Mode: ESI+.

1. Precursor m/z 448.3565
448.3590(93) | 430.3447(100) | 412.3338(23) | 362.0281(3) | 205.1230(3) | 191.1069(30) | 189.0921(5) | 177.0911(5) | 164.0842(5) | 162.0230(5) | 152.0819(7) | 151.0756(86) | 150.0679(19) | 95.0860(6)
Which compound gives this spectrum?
Low-mass fragments fit 95.0860 C7H11+. Formula candidates: C24H51NO4P+ (85% of fragment height). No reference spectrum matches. Retention time: 616 s.

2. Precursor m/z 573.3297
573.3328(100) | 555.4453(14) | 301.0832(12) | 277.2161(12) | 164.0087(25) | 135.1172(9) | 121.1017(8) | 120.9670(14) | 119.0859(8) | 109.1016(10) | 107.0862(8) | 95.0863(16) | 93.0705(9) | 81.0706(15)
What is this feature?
Low-mass fragments fit 135.1172 C10H15+, 121.1017 C9H13+, 119.0859 C9H11+, 109.1016 C8H13+, 107.0862 C8H11+, 95.0863 C7H11+, 93.0705 C7H9+, 81.0706 C6H9+. Formula: undetermined. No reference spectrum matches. Retention time: 621 s.

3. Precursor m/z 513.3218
477.2985(7) = C24H46O7P+ loss of 2 H2O | 341.3054(100) = C21H41O3+ loss of C3H9O6P | 197.0812(13) = C10H13O4+ | 155.0105(13) = C3H8O5P+ | 123.1158(3) | 121.1001(2) | 111.1161(2) | 109.1005(5) | 98.9846(7) = H4O4P+ | 97.1006(4) = C7H13+ | 95.0850(8) = C7H11+ | 85.1007(5) = C6H13+ | 83.0852(2) | 81.0695(5) = C6H9+
What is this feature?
A weak lead: LPG 18:0, C24H49O9P, [M+H]+. Retention time: 625 s.

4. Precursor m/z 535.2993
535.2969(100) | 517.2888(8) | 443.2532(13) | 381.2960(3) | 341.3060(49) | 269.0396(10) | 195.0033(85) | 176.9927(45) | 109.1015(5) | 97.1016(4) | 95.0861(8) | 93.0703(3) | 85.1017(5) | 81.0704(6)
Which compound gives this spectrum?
Low-mass fragments fit 109.1015 C8H13+, 95.0861 C7H11+, 85.1017 C6H13+, 81.0704 C6H9+. Formula: undetermined. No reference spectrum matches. Retention time: 622 s.

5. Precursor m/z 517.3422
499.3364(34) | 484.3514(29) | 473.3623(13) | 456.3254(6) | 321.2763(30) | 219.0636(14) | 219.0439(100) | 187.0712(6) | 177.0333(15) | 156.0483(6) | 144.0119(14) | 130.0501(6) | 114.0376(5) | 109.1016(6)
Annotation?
Low-mass fragments fit 130.0501 C5H8NO3+, 109.1016 C8H13+. Formula: undetermined. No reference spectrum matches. Retention time: 617 s.

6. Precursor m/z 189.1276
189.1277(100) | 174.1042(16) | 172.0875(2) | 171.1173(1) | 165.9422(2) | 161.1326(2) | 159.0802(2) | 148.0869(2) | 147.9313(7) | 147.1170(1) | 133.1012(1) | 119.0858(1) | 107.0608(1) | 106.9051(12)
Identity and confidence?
Ion formula probably C13H17O+. This spectrum alone may not be enough to confirm it. Retention time: 623 s.

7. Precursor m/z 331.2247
331.2242(100) = precursor | 313.2741(10) | 271.2058(6) = C19H27O+ loss of H5NaO2 | 161.0955(3) | 149.0967(3) = C10H13O+ loss of C9H19NaO2 | 121.1012(5) = C9H13+ | 109.1015(11) = C8H13+ | 97.1018(5) = C7H13+ | 95.0861(16) = C7H11+ | 94.9754(3) | 90.9531(3) | 85.1019(7) = C6H13+ | 83.0862(7) = C6H11+ | 81.0705(6) = C6H9+
Best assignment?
Ion formula probably C19H32NaO3+. This ion alone may not settle the call. Retention time: 619 s.

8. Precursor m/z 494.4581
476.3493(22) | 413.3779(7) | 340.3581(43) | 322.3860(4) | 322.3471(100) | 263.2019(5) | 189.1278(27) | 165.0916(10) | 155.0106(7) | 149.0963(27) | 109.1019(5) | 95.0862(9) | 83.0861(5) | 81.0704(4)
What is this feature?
Formula candidates: C31H60NO3+ (78% of fragment height). Under C31H60NO3+: fragments: 413.3779 C29H49O+, 340.3581 C22H46NO+, 322.3471 C22H44N+, 263.2019 C17H27O2+, 189.1278 C13H17O+, 165.0916 C10H13O2+, 149.0963 C10H13O+, 109.1019 C8H13+, 95.0862 C7H11+, 83.0861 C6H11+, 81.0704 C6H9+. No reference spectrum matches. Retention time: 624 s.

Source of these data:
Source: Mus musculus
Acquired on: Q Exactive
Method: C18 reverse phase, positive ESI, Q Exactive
Extract: methanol-water (4:1)
Material: feces
Health: healthy
Dataset: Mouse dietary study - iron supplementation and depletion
Tags: Dietary study, iron, metals
